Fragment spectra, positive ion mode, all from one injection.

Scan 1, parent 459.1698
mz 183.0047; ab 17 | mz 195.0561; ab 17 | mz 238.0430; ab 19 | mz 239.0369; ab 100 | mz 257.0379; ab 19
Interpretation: Formula candidates: C22H27N4O5S+ (100% of fragment height). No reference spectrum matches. Retention 16.0 min.

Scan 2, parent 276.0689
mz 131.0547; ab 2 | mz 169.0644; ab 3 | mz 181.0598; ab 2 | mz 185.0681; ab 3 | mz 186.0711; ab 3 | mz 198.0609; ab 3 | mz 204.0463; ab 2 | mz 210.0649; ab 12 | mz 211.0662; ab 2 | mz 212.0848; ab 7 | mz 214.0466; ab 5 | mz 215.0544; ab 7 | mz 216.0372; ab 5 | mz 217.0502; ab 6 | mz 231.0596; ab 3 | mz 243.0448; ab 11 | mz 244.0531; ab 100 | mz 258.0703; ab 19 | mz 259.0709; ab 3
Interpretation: Formula candidates: C14H14NO3S+ (63% of fragment height). Top candidate: [M+H]+ of C14H13NO3S. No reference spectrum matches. Retention 14.3 min.

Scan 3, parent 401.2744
mz 86.0969; ab 100; ann C5H12N+ | mz 132.1006; ab 12; ann C6H14NO2+ | mz 143.1089; ab 7 | mz 185.1613; ab 14
Interpretation: Likely formula C19H36N4O5 ([M+H]+, ion C19H37N4O5+). A better scan would help confirm this. Estimated probability 0.75. Retention 12.6 min.

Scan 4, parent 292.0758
mz 143.0601; ab 26; ann C9H7N2+ | mz 156.0721; ab 10 | mz 157.0818; ab 9 | mz 183.0747; ab 50; ann C8H11N2O3+ | mz 184.0832; ab 7 | mz 185.2019; ab 5 | mz 199.0697; ab 15 | mz 212.0727; ab 53 | mz 213.0931; ab 7 | mz 214.8154; ab 11 | mz 228.0673; ab 7 | mz 229.0954; ab 28; ann C13H13N2O2+ (loss of HNOS) | mz 242.0325; ab 39 | mz 260.0502; ab 100; ann C12H10N3O2S+ (loss of CH4O) | mz 260.9843; ab 3 | mz 262.3276; ab 5 | mz 271.0660; ab 3 | mz 277.0473; ab 46
Interpretation: [M+H]+ of C13H13N3O3S; best candidate, uncertain: Pyrisulfoxin A, COc1cc(-c2ccccn2)nc(C=NO)c1[S+](C)[O-]. A better scan would help confirm this. Estimated probability 0.59. Retention 8.9 min.
Structure candidates for C13H13N3O3S [M+H]+, most likely first: Pyrisulfoxin A, COc1cc(-c2ccccn2)nc(C=NO)c1[S+](C)[O-] (59%) | COSc1c(OC)cc(-c2ccccn2)nc1C=NO (4%) | other (37%)

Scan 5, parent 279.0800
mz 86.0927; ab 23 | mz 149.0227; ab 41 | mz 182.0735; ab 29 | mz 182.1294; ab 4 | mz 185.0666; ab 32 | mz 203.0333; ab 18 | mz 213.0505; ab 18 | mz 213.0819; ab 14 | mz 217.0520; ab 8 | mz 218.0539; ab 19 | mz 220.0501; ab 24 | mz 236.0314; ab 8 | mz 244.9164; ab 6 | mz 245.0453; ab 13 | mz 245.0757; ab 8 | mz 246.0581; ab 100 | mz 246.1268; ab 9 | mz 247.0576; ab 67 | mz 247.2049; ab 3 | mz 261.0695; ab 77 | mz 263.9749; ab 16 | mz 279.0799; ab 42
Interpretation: Neutral losses: H2O to 261.0695. Formula candidates: C9H15N2O8+ (57% of fragment height). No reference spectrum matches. Retention 13.9 min.

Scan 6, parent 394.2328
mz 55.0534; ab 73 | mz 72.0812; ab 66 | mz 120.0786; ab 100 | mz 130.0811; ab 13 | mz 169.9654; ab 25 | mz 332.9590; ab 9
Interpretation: Fragments with one fitting formula: 72.0812 C4H10N+, 55.0534 C4H7+. Formula: undetermined. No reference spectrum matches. Retention 13.3 min.

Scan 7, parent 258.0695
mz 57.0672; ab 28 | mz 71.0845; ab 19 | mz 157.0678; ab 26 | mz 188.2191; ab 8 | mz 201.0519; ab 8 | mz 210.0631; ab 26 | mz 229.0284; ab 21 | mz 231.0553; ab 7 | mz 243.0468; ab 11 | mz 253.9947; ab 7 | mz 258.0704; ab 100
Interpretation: The ion is C13H12N3OS+. This ion alone may not settle the call. Retention 13.9 min.

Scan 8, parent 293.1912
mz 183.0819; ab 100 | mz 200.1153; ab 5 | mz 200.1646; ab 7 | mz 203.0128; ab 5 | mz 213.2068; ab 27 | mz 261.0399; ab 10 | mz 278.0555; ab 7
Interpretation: Formula candidates: C21H25O+ (35% of fragment height). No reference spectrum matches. Retention 9.0 min.

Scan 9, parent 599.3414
mz 57.0336; ab 16; ann C3H5O+ | mz 82.0334; ab 25 | mz 82.0653; ab 16; ann C5H8N+ | mz 84.0776; ab 30 | mz 99.0918; ab 12; ann C5H11N2+ | mz 100.0403; ab 25; ann C4H6NO2+ | mz 100.0764; ab 61; ann C5H10NO+ | mz 102.0915; ab 16; ann C5H12NO+ | mz 138.0932; ab 7 | mz 138.9168; ab 9 | mz 153.0987; ab 22 | mz 154.0820; ab 100; ann C3H12N3O4+ | mz 165.0948; ab 8 | mz 166.0815; ab 13; ann C4H12N3O4+ | mz 181.0957; ab 82; ann C9H13N2O2+ | mz 184.0972; ab 23; ann C9H14NO3+ | mz 185.0924; ab 9; ann C8H13N2O3+ | mz 199.1047; ab 18; ann C4H15N4O5+ | mz 201.1228; ab 64; ann C9H17N2O3+ | mz 219.1260; ab 13 | mz 283.1258; ab 9 | mz 301.1391; ab 10
Interpretation: Tentative composition C27H47N6O9+. Class: Macrolactams. Estimated probability 0.84. Retention 13.5 min.

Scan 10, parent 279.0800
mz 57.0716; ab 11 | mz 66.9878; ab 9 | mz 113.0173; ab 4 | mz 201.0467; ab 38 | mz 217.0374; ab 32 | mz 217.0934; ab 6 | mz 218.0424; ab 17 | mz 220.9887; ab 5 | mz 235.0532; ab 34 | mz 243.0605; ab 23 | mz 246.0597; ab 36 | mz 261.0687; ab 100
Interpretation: Neutral losses: H2O to 261.0687, 2 H2O to 243.0605. Formula candidates: C13H15N2O3S+ (73% of fragment height); C7H16N2NaO8+ (69% of fragment height); C9H15N2O8+ (77% of fragment height). Top candidate: [M+H]+ of C13H14N2O3S. If C13H15N2O3S+: fragment formulas: 261.0687 C13H13N2O2S+, 243.0605 C13H11N2OS+, 235.0532 C11H11N2O2S+, 201.0467 C11H9N2S+, 113.0173 C4H5N2S+, 57.0716 C4H9+. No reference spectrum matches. Retention 11.3 min.

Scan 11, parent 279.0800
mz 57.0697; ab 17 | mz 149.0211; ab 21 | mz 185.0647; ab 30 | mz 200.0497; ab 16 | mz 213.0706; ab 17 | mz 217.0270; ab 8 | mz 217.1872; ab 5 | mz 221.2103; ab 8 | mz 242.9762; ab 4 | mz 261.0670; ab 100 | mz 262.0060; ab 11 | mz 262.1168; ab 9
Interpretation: Neutral losses: H2O to 261.0670. Fragments with one fitting formula: 57.0697 C4H9+. Formula: undetermined. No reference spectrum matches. Retention 9.8 min.

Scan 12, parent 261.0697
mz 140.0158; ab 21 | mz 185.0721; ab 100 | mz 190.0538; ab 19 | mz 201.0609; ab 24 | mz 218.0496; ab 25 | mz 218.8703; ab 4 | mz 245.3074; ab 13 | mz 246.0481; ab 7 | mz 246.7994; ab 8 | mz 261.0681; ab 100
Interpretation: Formula candidates: C13H13N2O2S+ (79% of fragment height). Top candidate: [M+H]+ of C13H12N2O2S. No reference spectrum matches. Retention 14.5 min.

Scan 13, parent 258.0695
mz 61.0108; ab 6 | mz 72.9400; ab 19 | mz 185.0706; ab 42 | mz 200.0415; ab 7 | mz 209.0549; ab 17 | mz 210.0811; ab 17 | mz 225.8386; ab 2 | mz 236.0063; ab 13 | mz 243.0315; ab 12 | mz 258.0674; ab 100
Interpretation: Tentative composition C13H12N3OS+. This ion alone may not settle the call. Retention 14.9 min.

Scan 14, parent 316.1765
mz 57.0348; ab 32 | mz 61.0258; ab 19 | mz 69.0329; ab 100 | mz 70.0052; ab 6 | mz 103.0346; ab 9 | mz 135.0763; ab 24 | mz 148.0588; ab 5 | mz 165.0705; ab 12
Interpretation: Fragments with one fitting formula: 57.0348 C3H5O+. Formula: undetermined. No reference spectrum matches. Retention 12.7 min.

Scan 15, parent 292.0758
mz 154.0834; ab 6 | mz 155.0611; ab 4; ann C10H7N2+ | mz 157.0705; ab 12 | mz 169.1017; ab 17 | mz 171.0509; ab 5 | mz 183.0809; ab 18 | mz 184.0805; ab 17 | mz 184.1981; ab 4 | mz 186.0743; ab 8 | mz 212.0802; ab 42; ann C12H10N3O+ (loss of CH4O2S) | mz 213.0816; ab 14 | mz 216.0385; ab 11; ann C10H6N3O3+ (loss of C3H8S) | mz 227.0655; ab 8 | mz 228.0807; ab 23 | mz 229.0386; ab 6 | mz 242.0340; ab 4 | mz 246.0515; ab 10 | mz 247.0499; ab 8 | mz 258.0572; ab 6 | mz 259.0313; ab 15 | mz 260.0486; ab 100; ann C12H10N3O2S+ (loss of CH4O) | mz 277.0496; ab 47
Interpretation: Tentative composition C13H14N3O3S+. Estimated probability 0.58. Retention 15.0 min.
Structure candidates for C13H13N3O3S [M+H]+, most likely first: Pyrisulfoxin A, COc1cc(-c2ccccn2)nc(C=NO)c1[S+](C)[O-] (38%) | COSc1c(OC)cc(-c2ccccn2)nc1C=NO (13%) | other (49%)

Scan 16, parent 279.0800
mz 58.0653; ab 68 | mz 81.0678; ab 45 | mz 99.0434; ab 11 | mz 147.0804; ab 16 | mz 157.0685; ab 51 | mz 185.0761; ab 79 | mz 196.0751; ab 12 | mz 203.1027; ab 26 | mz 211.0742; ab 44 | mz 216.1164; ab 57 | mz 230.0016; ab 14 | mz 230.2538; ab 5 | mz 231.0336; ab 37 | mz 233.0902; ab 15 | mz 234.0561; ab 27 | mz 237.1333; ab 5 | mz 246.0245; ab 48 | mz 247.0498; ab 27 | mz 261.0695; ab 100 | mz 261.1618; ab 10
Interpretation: Neutral losses: H2O to 261.0695, CH3NO to 234.0561. Fragments with one fitting formula: 58.0653 C3H8N+. Formula: undetermined. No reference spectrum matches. Retention 15.6 min.

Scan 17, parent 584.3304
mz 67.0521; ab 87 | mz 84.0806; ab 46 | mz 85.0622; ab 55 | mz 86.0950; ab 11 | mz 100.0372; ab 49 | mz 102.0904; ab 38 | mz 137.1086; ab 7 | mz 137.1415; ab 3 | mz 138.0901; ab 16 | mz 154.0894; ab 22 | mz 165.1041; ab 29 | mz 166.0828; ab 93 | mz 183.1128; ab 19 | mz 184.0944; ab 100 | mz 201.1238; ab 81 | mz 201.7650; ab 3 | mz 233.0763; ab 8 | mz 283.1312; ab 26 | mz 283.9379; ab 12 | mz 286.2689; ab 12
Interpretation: Fragments with one fitting formula: 137.1086 C8H13N2+, 86.0950 C5H12N+, 84.0806 C5H10N+. Formula: undetermined. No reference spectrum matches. Retention 13.4 min.

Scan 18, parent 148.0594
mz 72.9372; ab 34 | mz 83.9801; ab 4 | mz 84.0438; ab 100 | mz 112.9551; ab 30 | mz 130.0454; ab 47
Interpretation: [M+H]+ of C5H9NO4; best candidate, uncertain: glutamic acid, NC(CCC(=O)O)C(=O)O. Retention 1.1 min.

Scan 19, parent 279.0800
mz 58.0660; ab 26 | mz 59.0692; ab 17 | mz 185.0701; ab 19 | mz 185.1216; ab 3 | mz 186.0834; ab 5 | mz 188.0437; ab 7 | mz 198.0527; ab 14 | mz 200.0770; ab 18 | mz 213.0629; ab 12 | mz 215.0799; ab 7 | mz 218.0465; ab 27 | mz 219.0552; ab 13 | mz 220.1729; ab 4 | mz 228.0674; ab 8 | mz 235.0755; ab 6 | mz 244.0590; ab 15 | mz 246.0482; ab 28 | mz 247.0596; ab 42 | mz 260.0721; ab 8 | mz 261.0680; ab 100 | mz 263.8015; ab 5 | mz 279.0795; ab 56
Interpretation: Neutral losses: H2O to 261.0680. Fragments with one fitting formula: 58.0660 C3H8N+. Formula: undetermined. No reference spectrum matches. Retention 14.4 min.

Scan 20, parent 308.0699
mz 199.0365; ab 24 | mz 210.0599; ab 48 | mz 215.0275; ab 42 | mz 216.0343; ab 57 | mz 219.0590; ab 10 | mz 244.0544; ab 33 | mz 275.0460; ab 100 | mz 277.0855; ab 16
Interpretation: Neutral losses: CH2O2 + H2O to 244.0544. Formula candidates: C13H14N3O4S+ (92% of fragment height). Top candidate: [M+H]+ of C13H13N3O4S. If C13H14N3O4S+: main product ions: 244.0544 C12H10N3OS+, 219.0590 C11H11N2OS+, 215.0275 C11H7N2OS+, 210.0599 C10H12NO2S+. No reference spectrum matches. Retention 15.2 min.

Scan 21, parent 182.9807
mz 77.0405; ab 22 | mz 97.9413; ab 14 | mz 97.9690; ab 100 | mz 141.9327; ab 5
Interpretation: Reads as inorganic or metal-containing ion. A better scan would help confirm this. Estimated probability 0.76. Retention 10.7 min.

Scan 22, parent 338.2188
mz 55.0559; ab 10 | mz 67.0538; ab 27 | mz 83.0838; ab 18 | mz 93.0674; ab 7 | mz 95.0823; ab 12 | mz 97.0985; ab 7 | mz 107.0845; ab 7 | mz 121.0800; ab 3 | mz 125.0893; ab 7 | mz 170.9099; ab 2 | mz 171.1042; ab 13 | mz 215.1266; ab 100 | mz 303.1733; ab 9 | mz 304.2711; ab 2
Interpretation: Fragments with one fitting formula: 83.0838 C6H11+, 55.0559 C4H7+. Formula: undetermined. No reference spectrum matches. Retention 16.2 min.

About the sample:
Sample origin: Nocardia sp.
Instrument: 6530A Q-TOF LC/MS
Strain: CC227C
Latitude and longitude as deposited: 26.59 N, 102.03 W
Study: Mexican Actinobacterial Isolates
Repository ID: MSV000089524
